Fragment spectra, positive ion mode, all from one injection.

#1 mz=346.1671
m/z 81.0712 <61> (C6H9+) | 95.0866 <73> (C7H11+) | 109.1024 <164> (C8H13+) | 123.1177 <164> (C9H15+) | 136.0222 <33> | 137.1334 <51> (C10H17+) | 166.9870 <61> | 167.9945 <1000> | 168.9971 <87> | 169.9909 <75> | 208.0261 <198> (C9H6NO5+) | 209.0285 <27> | 234.0420 <67> (C11H8NO5+) | 346.1666 <163> (C19H24NO5+ precursor).
ID: Tentative composition C19H24NO5+. The call may need more than this one scan. Estimated probability 0.69. Retention 9.6 min.

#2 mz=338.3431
m/z 69.0713 <272> (C5H9+) | 81.0712 <275> (C6H9+) | 83.0869 <743> (C6H11+) | 86.0617 <215> | 93.0704 <382> (C7H9+) | 95.0867 <502> (C7H11+) | 97.0655 <288> (C6H9O+) | 97.1027 <888> (C7H13+) | 100.0769 <545> (C5H10NO+) | 107.0866 <466> (C8H11+) | 109.1022 <386> (C8H13+) | 111.0819 <566> (C7H11O+) | 111.1176 <401> (C8H15+) | 114.0922 <557> (C6H12NO+) | 121.1022 <851> (C9H13+) | 123.1175 <285> (C9H15+) | 125.0971 <352> (C8H13O+) | 128.1079 <333> (C7H14NO+) | 135.1176 <819> (C10H15+) | 137.1339 <188> (C10H17+) | 139.1127 <379> (C9H15O+) | 142.1245 <207> (C8H16NO+) | 149.1335 <590> (C11H17+) | 153.1290 <254> (C10H17O+) | 156.1398 <186> (C9H18NO+) | 163.1488 <366> (C12H19+) | 167.1445 <156> (C11H19O+) | 177.1664 <164> | 191.1808 <246> | 198.1886 <138> | 205.1938 <142> | 209.0799 <198> | 296.3334 <321> (C20H42N+) | 303.3054 <492> (C22H39+) | 321.3175 <259> (C22H41O+) | 338.3435 <1000> (C22H44NO+ precursor).
ID: Likely formula C22H43NO ([M+H]+, ion C22H44NO+). Class: Fatty Acyls. Estimated probability 0.96. Retention 9.6 min.

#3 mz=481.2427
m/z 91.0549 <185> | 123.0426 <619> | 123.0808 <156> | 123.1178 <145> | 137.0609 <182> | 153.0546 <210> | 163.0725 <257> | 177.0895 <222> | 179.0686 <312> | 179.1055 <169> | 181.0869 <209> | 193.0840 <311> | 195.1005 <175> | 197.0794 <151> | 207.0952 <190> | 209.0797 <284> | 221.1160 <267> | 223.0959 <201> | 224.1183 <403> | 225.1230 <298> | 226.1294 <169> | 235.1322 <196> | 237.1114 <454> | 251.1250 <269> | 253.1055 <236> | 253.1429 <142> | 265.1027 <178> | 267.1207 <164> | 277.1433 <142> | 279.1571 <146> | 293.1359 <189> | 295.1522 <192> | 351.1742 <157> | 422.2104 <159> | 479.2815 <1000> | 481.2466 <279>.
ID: Low-mass fragments fit 123.1178 C9H15+, 91.0549 C7H7+. Formula: undetermined. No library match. Retention 9.9 min.

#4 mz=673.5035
m/z 123.0426 <72> | 137.0591 <65> | 163.0773 <29> (C10H11O2+) | 165.0912 <22> (C10H13O2+) | 181.0859 <42> (C8H14NaO3+) | 183.0605 <24> | 193.0843 <34> (C9H14NaO3+) | 195.1004 <31> (C9H16NaO3+) | 197.0791 <75> (C8H14NaO4+) | 207.0998 <23> (C10H16NaO3+) | 209.0800 <63> | 211.0947 <35> (C9H16NaO4+) | 223.0958 <25> (C10H16NaO4+) | 235.1308 <32> (C12H20NaO3+) | 237.1122 <55> | 255.1242 <25> (C13H19O5+) | 267.1231 <23> | 283.1172 <33> (C12H20NaO6+) | 291.1562 <22> | 295.1510 <24> | 311.1462 <36> | 325.1624 <28> | 327.1446 <34> | 329.1603 <47> | 337.2359 <69> (C18H34NaO4+) | 338.2422 <25> | 339.1420 <29> | 341.1575 <55> | 357.1489 <31> | 367.1733 <26> | 369.1874 <27> | 371.1632 <21> | 385.1849 <26> | 393.2615 <47> | 671.4872 <140> | 673.5023 <1000> (C39H70NaO7+ precursor).
ID: Tentative composition C39H70NaO7+. Estimated probability 0.69. Retention 9.9 min.

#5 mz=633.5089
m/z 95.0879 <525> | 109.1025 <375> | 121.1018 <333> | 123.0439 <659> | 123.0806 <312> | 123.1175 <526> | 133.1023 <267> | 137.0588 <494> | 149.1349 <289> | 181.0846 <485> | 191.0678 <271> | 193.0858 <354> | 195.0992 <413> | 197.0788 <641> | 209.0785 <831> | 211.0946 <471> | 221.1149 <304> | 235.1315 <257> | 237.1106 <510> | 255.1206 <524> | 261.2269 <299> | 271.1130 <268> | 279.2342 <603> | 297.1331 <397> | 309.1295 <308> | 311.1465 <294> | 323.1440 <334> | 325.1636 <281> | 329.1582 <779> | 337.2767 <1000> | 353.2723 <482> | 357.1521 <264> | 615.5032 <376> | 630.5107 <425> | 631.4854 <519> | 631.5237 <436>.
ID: Tentative composition C39H69O6+. Another ion of the same compound would help confirm this. Retention 9.9 min.

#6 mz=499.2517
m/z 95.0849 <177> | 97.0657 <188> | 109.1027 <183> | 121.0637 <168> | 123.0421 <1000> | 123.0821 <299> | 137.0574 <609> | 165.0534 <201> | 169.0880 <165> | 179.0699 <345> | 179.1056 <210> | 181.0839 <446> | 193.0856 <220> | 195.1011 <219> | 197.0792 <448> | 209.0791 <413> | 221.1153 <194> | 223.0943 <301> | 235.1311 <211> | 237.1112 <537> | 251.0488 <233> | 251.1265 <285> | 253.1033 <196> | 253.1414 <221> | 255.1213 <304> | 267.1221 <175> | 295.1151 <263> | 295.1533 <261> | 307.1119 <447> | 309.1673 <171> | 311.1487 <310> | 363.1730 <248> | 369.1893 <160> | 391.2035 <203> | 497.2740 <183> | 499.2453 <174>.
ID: Low-mass fragments fit 169.0880 C9H13O3+, 109.1027 C8H13+, 97.0657 C6H9O+. Formula: undetermined. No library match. Retention 10.0 min.

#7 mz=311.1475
m/z 67.0560 <129> | 95.0859 <272> (C7H11+) | 97.0660 <239> (C6H9O+) | 107.0869 <169> (C8H11+) | 109.1011 <200> (C8H13+) | 111.0447 <225> (C6H7O2+) | 111.0800 <206> | 113.0600 <134> (C6H9O2+) | 119.0852 <150> | 121.0629 <190> (C6H10NaO+) | 123.0430 <851> | 123.0816 <1000> | 123.1174 <129> (C9H15+) | 133.1007 <172> | 137.0956 <133> (C7H14NaO+) | 149.1331 <144> (C11H17+) | 151.1159 <131> | 161.1320 <145> | 163.0714 <160> | 165.0519 <162> | 165.0892 <161> (C8H14NaO2+) | 175.1119 <134> | 177.1302 <126> | 179.0700 <225> (C8H12NaO3+) | 181.0851 <428> (C8H14NaO3+) | 183.0614 <236> | 193.0821 <261> | 205.0813 <157> | 207.0999 <232> (C10H16NaO3+) | 221.1149 <249> | 237.1090 <461> | 251.0916 <228> (C11H16NaO5+) | 251.1261 <333> (C12H20NaO4+) | 309.1308 <561> | 309.1645 <414> | 311.1446 <354>.
ID: Tentative composition C14H24NaO6+. This scan alone may not settle the call. Estimated probability 0.75. Retention 10.0 min.

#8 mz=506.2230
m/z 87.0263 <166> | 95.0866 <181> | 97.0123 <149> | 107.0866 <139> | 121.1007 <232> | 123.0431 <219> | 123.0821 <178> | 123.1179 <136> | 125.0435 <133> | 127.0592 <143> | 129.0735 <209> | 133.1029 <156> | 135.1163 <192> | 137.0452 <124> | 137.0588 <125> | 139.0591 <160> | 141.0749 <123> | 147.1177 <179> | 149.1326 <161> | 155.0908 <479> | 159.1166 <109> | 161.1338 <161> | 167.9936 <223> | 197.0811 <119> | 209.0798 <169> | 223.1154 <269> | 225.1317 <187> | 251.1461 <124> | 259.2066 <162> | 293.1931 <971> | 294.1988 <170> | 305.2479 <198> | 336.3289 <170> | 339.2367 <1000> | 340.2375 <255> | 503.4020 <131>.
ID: Low-mass fragments fit 161.1338 C12H17+, 147.1177 C11H15+, 133.1029 C10H13+, 123.1179 C9H15+, 107.0866 C8H11+, 95.0866 C7H11+. Formula: undetermined. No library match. Retention 10.1 min.

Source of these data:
Source given for the study: food metagenome
Acquired on: maXis
Method: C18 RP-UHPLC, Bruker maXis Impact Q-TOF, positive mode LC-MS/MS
Extract: ethanol
Material: food and beverage
Title: Global Foodomics dataset 3500
